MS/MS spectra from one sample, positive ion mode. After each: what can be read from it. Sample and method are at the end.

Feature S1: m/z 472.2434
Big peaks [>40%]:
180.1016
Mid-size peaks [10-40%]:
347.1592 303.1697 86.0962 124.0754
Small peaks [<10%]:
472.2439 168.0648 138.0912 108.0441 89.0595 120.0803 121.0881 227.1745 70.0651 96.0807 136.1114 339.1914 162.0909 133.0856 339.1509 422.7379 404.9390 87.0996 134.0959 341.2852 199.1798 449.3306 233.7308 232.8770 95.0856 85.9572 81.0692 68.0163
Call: Ion formula probably C25H34N3O6+. Another ion of the same compound would help confirm this. RT 4.9 min.
Peaks:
- m/z 86.0962 C5H12N+
- m/z 108.0441 C6H6NO+
- m/z 124.0754 C7H10NO+
- m/z 138.0912 C8H12NO+
- m/z 168.0648 C8H10NO3+
- m/z 180.1016 C10H14NO2+
- m/z 303.1697 C17H23N2O3+ (C8H11NO3 lost)
- m/z 347.1592 C18H23N2O5+ (C7H11NO lost)
- m/z 472.2439 C25H34N3O6+ precursor

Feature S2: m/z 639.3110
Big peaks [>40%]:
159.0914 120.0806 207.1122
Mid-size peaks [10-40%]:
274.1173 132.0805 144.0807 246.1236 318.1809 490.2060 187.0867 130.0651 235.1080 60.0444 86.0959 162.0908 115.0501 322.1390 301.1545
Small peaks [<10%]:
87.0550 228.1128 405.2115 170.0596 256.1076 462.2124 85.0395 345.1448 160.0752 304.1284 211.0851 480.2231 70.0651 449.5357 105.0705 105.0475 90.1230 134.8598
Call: Low-mass fragments fit 159.0914 C10H11N2+, 144.0807 C10H10N+, 132.0805 C9H10N+, 130.0651 C9H8N+, 120.0806 C8H10N+, 115.0501 C4H7N2O2+, 87.0550 C3H7N2O+, 86.0959 C5H12N+, 85.0395 C3H5N2O+, 60.0444 C2H6NO+. Commonly read as 159.0914 (tryptophan immonium), 130.0651 (indole methylene), 120.0806 (phenylalanine immonium), though other structures fit. RT 4.7 min.

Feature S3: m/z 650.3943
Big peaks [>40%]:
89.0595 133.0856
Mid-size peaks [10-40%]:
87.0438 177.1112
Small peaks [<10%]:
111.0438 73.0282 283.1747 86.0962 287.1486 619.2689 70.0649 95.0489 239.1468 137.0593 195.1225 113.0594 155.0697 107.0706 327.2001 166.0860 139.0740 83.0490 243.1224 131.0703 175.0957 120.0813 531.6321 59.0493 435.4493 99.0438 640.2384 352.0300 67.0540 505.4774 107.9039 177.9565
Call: Likely formula C28H56O15 ([M+NH4]+, ion C28H60NO15+). RT 4.7 min.
Peaks:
- m/z 73.0282 C3H5O2+
- m/z 87.0438 C4H7O2+
- m/z 89.0595 C4H9O2+
- m/z 95.0489 C6H7O+
- m/z 107.0706 C4H11O3+
- m/z 111.0438 C6H7O2+
- m/z 113.0594 C6H9O2+
- m/z 133.0856 C6H13O3+
- m/z 137.0593 C8H9O2+
- m/z 155.0697 C8H11O3+
- m/z 177.1112 C8H17O4+
- m/z 195.1225 C8H19O5+
- m/z 283.1747 C12H27O7+
- m/z 287.1486 C14H23O6+
Candidates, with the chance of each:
- 0.24 COC(=O)CCOCCOCCOCCOCCOCCOCCOCCOCCOCCOCCOCCOCCO as [M+NH4]+
- 0.09 CC(=O)OCCOCCOCCOCCOCCOCCOCCOCCOCCOCCOCCOCCOCCO as [M+NH4]+
- 0.07 NOCCOCCOCCOCCOCCOCCOCCOCCOCCOCCOCCOCCOCCOCCO as [M+H]+
- 0.03 O=CCOCCOCCOCCOCCOCCOCCOCCOCCOCCOCCOCCOCCOCCO as [M+NH4]+ (in silico)
- 0.57 not listed

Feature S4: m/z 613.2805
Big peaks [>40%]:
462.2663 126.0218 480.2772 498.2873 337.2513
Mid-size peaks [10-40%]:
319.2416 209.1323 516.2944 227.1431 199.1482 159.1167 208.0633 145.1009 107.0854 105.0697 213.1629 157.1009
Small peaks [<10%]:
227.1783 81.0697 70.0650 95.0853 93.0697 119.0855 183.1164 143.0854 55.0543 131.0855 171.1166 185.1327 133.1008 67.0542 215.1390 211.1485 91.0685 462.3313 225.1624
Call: Composition C26H49N2O10S2+; not identified further. Class: Steroids and steroid derivatives. RT 4.9 min.
Peaks:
- m/z 55.0543 C4H7+
- m/z 67.0542 C5H7+
- m/z 70.0650 C4H8N+
- m/z 81.0697 C6H9+
- m/z 93.0697 C7H9+
- m/z 95.0853 C7H11+
- m/z 105.0697 C8H9+
- m/z 107.0854 C8H11+
- m/z 119.0855 C9H11+
- m/z 126.0218 C2H8NO3S+
- m/z 131.0855 C10H11+
- m/z 133.1008 C10H13+
- m/z 143.0854 C11H11+
- m/z 145.1009 C11H13+
- m/z 157.1009 C12H13+
- m/z 159.1167 C12H15+
- m/z 171.1166 C13H15+
- m/z 183.1164 C14H15+
- m/z 185.1327 C14H17+
- m/z 199.1482 C15H19+
- m/z 208.0633 C7H14NO4S+
- m/z 211.1485 C16H19+
- m/z 213.1629 C16H21+
- m/z 215.1390 C10H19N2O3+
- m/z 225.1624 C17H21+
- m/z 227.1431 C16H19O+
- m/z 227.1783 C17H23+

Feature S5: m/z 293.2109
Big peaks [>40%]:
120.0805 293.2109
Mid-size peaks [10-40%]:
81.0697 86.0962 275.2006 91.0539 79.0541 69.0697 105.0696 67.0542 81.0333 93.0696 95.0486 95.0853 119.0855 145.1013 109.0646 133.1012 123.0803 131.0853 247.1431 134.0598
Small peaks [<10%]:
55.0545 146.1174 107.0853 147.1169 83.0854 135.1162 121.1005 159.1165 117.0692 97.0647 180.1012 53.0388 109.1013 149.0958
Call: Losses from the precursor: H2O to 275.2006. Low-mass fragments fit 159.1165 C12H15+, 149.0958 C10H13O+, 147.1169 C11H15+, 145.1013 C11H13+, 135.1162 C10H15+, 133.1012 C10H13+, 131.0853 C10H11+, 123.0803 C8H11O+, 121.1005 C9H13+, 119.0855 C9H11+, 117.0692 C9H9+, 109.1013 C8H13+, 109.0646 C7H9O+, 107.0853 C8H11+, 105.0696 C8H9+, 97.0647 C6H9O+, 95.0853 C7H11+, 95.0486 C6H7O+, 93.0696 C7H9+, 91.0539 C7H7+, 86.0962 C5H12N+, 83.0854 C6H11+, 81.0697 C6H9+, 81.0333 C5H5O+, 79.0541 C6H7+, 69.0697 C5H9+, 67.0542 C5H7+, 55.0545 C4H7+, 53.0388 C4H5+. Commonly read as 91.0539 (benzyl or tropylium), 86.0962 (leucine or isoleucine immonium), though other structures fit. RT 4.6 min.

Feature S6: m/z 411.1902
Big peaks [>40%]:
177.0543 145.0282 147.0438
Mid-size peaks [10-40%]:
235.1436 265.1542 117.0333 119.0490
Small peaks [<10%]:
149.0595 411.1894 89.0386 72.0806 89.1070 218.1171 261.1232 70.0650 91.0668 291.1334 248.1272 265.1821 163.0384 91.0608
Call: [M+H]+ of C23H26N2O5, probably COc1cc(C=CC(=O)NCCCCNC(=O)C=Cc2ccc(O)cc2)ccc1O. Class: Cinnamic acids and derivatives. RT 4.7 min.
Peaks:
- m/z 72.0806 C4H10N+
- m/z 89.0386 C7H5+
- m/z 89.1070 C4H13N2+
- m/z 117.0333 C8H5O+
- m/z 119.0490 C8H7O+
- m/z 145.0282 C9H5O2+
- m/z 147.0438 C9H7O2+ coumaroyl acylium
- m/z 149.0595 C9H9O2+
- m/z 177.0543 C10H9O3+ feruloyl acylium
- m/z 218.1171 C13H16NO2+ (C10H11NO3 lost)
- m/z 235.1436 C13H19N2O2+ (C10H8O3 lost)
- m/z 265.1542 C14H21N2O3+ (C9H6O2 lost)
- m/z 411.1894 C23H27N2O5+ precursor
Candidates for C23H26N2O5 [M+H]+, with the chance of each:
- 0.73 COc1cc(C=CC(=O)NCCCCNC(=O)C=Cc2ccc(O)cc2)ccc1O
- 0.04 Coumaroyl feruloylputrescine, COc1cc(C=CC(=O)N(CCCCN)C(=O)C=Cc2ccc(O)cc2)ccc1O
- 0.23 not listed

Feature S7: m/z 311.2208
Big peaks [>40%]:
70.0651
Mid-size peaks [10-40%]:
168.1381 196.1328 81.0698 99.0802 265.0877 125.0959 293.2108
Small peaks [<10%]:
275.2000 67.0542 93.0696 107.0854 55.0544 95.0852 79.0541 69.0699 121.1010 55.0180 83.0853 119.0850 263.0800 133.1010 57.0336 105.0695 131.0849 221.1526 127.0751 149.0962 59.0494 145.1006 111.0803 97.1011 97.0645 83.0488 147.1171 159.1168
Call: Losses from the precursor: H2O to 293.2108. Low-mass fragments fit 125.0959 C8H13O+, 121.1010 C9H13+, 107.0854 C8H11+, 99.0802 C6H11O+, 95.0852 C7H11+, 93.0696 C7H9+, 83.0853 C6H11+, 81.0698 C6H9+, 79.0541 C6H7+, 70.0651 C4H8N+, 69.0699 C5H9+, 67.0542 C5H7+, 55.0544 C4H7+, 55.0180 C3H3O+. Commonly read as 70.0651 (proline immonium), though other structures fit. RT 4.9 min.

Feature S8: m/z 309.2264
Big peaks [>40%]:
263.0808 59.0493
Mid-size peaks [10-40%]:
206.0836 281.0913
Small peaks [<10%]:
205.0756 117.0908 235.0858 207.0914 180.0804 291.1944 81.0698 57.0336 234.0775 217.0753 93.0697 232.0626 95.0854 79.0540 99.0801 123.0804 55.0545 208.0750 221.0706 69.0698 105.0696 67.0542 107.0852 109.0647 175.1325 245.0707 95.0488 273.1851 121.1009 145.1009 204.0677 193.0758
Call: Ion formula probably C15H33O6+. Much of the strong signal is not assigned to this ion. RT 5.0 min.

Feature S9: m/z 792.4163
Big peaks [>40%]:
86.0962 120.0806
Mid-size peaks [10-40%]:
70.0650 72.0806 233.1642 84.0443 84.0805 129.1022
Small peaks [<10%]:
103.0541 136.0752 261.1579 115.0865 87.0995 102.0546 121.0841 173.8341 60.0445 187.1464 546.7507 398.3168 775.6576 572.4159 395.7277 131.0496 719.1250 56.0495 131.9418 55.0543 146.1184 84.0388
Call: Low-mass fragments fit 136.0752 C8H10NO+, 129.1022 C6H13N2O+, 120.0806 C8H10N+, 115.0865 C5H11N2O+, 103.0541 C8H7+, 102.0546 C4H8NO2+, 86.0962 C5H12N+, 84.0805 C5H10N+, 84.0443 C4H6NO+, 72.0806 C4H10N+, 70.0650 C4H8N+. Commonly read as 120.0806 (phenylalanine immonium), 86.0962 (leucine or isoleucine immonium), 70.0650 (proline immonium), though other structures fit. RT 4.7 min.

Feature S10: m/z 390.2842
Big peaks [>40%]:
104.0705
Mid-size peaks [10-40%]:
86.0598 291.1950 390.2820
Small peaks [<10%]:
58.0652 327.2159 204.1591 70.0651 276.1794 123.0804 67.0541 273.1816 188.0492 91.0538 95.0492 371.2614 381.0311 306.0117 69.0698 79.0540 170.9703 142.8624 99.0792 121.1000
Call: Ion formula probably C20H40NO6+. This scan alone may not settle the call. RT 4.9 min.
Peaks:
- m/z 58.0652 C3H8N+
- m/z 67.0541 C5H7+
- m/z 69.0698 C5H9+
- m/z 70.0651 C4H8N+
- m/z 79.0540 C6H7+
- m/z 86.0598 C4H8NO+
- m/z 91.0538 C7H7+
- m/z 95.0492 C6H7O+
- m/z 104.0705 C4H10NO2+
- m/z 123.0804 C8H11O+
- m/z 204.1591 C10H22NO3+ (C10H18O3 lost)
- m/z 276.1794 C13H26NO5+ (C7H14O lost)
- m/z 291.1950 C18H27O3+ (C2H13NO3 lost)
- m/z 327.2159 C18H31O5+ (C2H9NO lost)
- m/z 390.2820 C20H40NO6+ precursor

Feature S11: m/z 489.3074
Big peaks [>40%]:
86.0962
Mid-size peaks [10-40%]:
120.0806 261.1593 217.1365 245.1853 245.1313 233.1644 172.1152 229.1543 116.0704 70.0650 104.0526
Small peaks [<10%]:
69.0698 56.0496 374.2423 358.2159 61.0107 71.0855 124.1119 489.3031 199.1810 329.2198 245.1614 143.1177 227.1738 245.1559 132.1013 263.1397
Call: Likely formula C26H40N4O5 ([M+H]+, ion C26H41N4O5+). This scan alone may not settle the call. RT 4.7 min.
Peaks:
- m/z 56.0496 C3H6N+
- m/z 69.0698 C5H9+
- m/z 70.0650 C4H8N+
- m/z 86.0962 C5H12N+
- m/z 116.0704 C5H10NO2+
- m/z 120.0806 C8H10N+
- m/z 229.1543 C11H21N2O3+
- m/z 233.1644 C14H21N2O+
- m/z 245.1313 C19H17+
- m/z 245.1853 C12H25N2O3+
- m/z 261.1593 C15H21N2O2+
- m/z 358.2159 C25H28NO+ (CH13N3O4 lost)
- m/z 374.2423 C21H32N3O3+ (C5H9NO2 lost)
- m/z 489.3031 C26H41N4O5+ precursor

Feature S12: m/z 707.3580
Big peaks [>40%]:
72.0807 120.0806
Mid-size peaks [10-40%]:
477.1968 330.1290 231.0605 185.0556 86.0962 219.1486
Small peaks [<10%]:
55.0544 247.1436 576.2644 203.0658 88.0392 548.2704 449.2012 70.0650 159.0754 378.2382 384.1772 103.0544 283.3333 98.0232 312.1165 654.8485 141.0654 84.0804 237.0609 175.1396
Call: Likely formula C33H50N6O11 ([M+H]+, ion C33H51N6O11+). This scan alone may not settle the call. RT 4.7 min.
Peaks:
- m/z 55.0544 C4H7+
- m/z 72.0807 C4H10N+
- m/z 86.0962 C5H12N+
- m/z 88.0392 C3H6NO2+
- m/z 120.0806 C8H10N+
- m/z 185.0556 C7H9N2O4+
- m/z 203.0658 C7H11N2O5+
- m/z 219.1486 C13H19N2O+
- m/z 231.0605 C8H11N2O6+
- m/z 247.1436 C14H19N2O2+
- m/z 330.1290 C13H20N3O7+
- m/z 477.1968 C22H29N4O8+
- m/z 548.2704 C26H38N5O8+ (C7H13NO3 lost)
- m/z 576.2644 C27H38N5O9+ (C6H13NO2 lost)

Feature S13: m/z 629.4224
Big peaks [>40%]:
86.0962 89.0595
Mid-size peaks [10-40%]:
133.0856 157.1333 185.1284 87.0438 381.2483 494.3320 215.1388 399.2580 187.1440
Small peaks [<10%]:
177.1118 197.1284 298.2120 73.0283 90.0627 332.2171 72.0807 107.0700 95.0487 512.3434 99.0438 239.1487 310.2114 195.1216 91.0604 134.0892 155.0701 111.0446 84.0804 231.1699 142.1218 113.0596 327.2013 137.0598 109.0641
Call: Likely formula C30H56N6O8 ([M+H]+, ion C30H57N6O8+). This scan alone may not settle the call. RT 4.8 min.
Peaks:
- m/z 72.0807 C4H10N+
- m/z 73.0283 C3H5O2+
- m/z 86.0962 C5H12N+
- m/z 87.0438 C4H7O2+
- m/z 157.1333 C8H17N2O+
- m/z 185.1284 C9H17N2O2+
- m/z 187.1440 C9H19N2O2+
- m/z 197.1284 C10H17N2O2+
- m/z 215.1388 C10H19N2O3+
- m/z 298.2120 C15H28N3O3+
- m/z 332.2171 C15H30N3O5+
- m/z 399.2580 C19H35N4O5+
- m/z 494.3320 C25H44N5O5+ (C5H13NO3 lost)

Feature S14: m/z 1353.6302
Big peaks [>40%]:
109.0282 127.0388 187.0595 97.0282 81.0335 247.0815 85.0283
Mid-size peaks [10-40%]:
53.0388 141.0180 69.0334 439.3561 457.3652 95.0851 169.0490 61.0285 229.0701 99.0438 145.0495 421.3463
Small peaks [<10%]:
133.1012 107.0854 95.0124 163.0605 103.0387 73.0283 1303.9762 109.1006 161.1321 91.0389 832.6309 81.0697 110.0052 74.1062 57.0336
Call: Likely formula C63H100O31 ([M+H]+, ion C63H101O31+). RT 4.8 min.
Peaks:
- m/z 53.0388 C4H5+
- m/z 57.0336 C3H5O+
- m/z 61.0285 C2H5O2+
- m/z 69.0334 C4H5O+
- m/z 73.0283 C3H5O2+
- m/z 81.0335 C5H5O+
- m/z 81.0697 C6H9+
- m/z 85.0283 C4H5O2+
- m/z 91.0389 C3H7O3+
- m/z 95.0124 C5H3O2+
- m/z 95.0851 C7H11+
- m/z 97.0282 C5H5O2+
- m/z 99.0438 C5H7O2+
- m/z 103.0387 C4H7O3+
- m/z 107.0854 C8H11+
- m/z 109.0282 C6H5O2+
- m/z 109.1006 C8H13+
- m/z 127.0388 C6H7O3+
- m/z 133.1012 C10H13+
- m/z 141.0180 C6H5O4+
- m/z 145.0495 C6H9O4+
- m/z 161.1321 C12H17+
- m/z 163.0605 C6H11O5+
- m/z 169.0490 C8H9O4+
- m/z 187.0595 C8H11O5+
- m/z 229.0701 C10H13O6+
- m/z 247.0815 C10H15O7+
- m/z 421.3463 C30H45O+
- m/z 439.3561 C30H47O2+
- m/z 457.3652 C30H49O3+

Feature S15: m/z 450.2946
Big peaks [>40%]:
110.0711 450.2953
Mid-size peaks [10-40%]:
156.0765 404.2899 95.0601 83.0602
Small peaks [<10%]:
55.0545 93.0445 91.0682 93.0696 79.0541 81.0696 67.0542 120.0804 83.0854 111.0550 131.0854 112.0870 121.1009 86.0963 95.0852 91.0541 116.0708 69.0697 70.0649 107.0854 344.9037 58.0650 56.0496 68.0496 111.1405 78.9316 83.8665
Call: Likely formula C24H39N3O5 ([M+H]+, ion C24H40N3O5+). RT 4.8 min.
Peaks:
- m/z 55.0545 C4H7+
- m/z 83.0602 C4H7N2+
- m/z 93.0445 C5H5N2+
- m/z 95.0601 C5H7N2+
- m/z 110.0711 C5H8N3+
- m/z 156.0765 C6H10N3O2+
- m/z 404.2899 C23H38N3O3+ (CH2O2 lost)
- m/z 450.2953 C24H40N3O5+ precursor

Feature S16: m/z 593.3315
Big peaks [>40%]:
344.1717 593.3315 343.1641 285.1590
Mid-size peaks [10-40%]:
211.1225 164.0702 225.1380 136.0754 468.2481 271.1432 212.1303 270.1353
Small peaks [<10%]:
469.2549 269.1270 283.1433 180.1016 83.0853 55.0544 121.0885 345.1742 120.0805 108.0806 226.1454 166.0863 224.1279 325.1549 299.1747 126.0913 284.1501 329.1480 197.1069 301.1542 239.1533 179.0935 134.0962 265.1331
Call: Likely formula C33H44N4O6 ([M+H]+, ion C33H45N4O6+). Class: Tetrapyrroles and derivatives. RT 4.8 min.
Peaks:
- m/z 83.0853 C6H11+
- m/z 136.0754 C8H10NO+
- m/z 164.0702 C9H10NO2+
- m/z 180.1016 C10H14NO2+
- m/z 211.1225 C14H15N2+
- m/z 212.1303 C14H16N2+•
- m/z 225.1380 C15H17N2+
- m/z 269.1270 C16H17N2O2+
- m/z 270.1353 C16H18N2O2+•
- m/z 271.1432 C16H19N2O2+
- m/z 283.1433 C17H19N2O2+
- m/z 285.1590 C17H21N2O2+
- m/z 343.1641 C19H23N2O4+
- m/z 344.1717 C19H24N2O4+•
- m/z 468.2481 C26H34N3O5+ (C7H11NO lost)
- m/z 593.3315 C33H45N4O6+ precursor
Candidates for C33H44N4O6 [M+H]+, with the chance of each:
- 0.17 CCC1=C(C)C(CC2=NC(=Cc3[nH]c(CC4NC(=O)C(C)C4CC)c(C)c3CCC(=O)O)C(CCC(=O)O)=C2C)NC1=O (in silico)
- 0.83 not listed

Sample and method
Species: Mus musculus
MS platform: Q Exactive
Study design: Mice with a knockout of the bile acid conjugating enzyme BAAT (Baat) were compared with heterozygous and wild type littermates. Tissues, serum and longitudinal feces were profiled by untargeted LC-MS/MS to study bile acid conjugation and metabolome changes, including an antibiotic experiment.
Material: feces
Extract: 70% methanol
Title: BAAT knockout mouse metabolome
